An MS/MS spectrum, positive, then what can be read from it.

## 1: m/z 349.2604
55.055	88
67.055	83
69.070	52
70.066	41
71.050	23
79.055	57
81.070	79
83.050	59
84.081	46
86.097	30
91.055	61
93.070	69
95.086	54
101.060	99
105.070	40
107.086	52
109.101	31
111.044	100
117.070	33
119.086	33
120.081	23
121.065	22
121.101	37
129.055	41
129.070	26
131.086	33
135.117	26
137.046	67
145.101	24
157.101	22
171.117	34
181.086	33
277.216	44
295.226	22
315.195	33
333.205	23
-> Candidate ion formulas, none certain: C19H33N4O2+ (score 0.26, explains 96%). Fragments with one fitting formula: 171.117 C13H15+, 157.101 C12H13+, 145.101 C11H13+, 135.117 C10H15+, 131.086 C10H11+, 129.070 C10H9+, 121.101 C9H13+, 120.081 C8H10N+, 119.086 C9H11+, 117.070 C9H9+, 109.101 C8H13+, 107.086 C8H11+, 105.070 C8H9+, 101.060 C5H9O2+, 95.086 C7H11+, 93.070 C7H9+, 91.055 C7H7+, 86.097 C5H12N+, 84.081 C5H10N+, 83.050 C5H7O+, 81.070 C6H9+, 79.055 C6H7+, 71.050 C4H7O+, 70.066 C4H8N+, 69.070 C5H9+, 67.055 C5H7+, 55.055 C4H7+. Elutes at 2.5 min.

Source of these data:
Organism or sample type: Mus musculus
Acquired on: Q Exactive Plus
Time: 10 days of treatment
Health: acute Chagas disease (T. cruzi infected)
Treatment: vehicle
Intestine segment position: A
Material: large intestine tissue
Data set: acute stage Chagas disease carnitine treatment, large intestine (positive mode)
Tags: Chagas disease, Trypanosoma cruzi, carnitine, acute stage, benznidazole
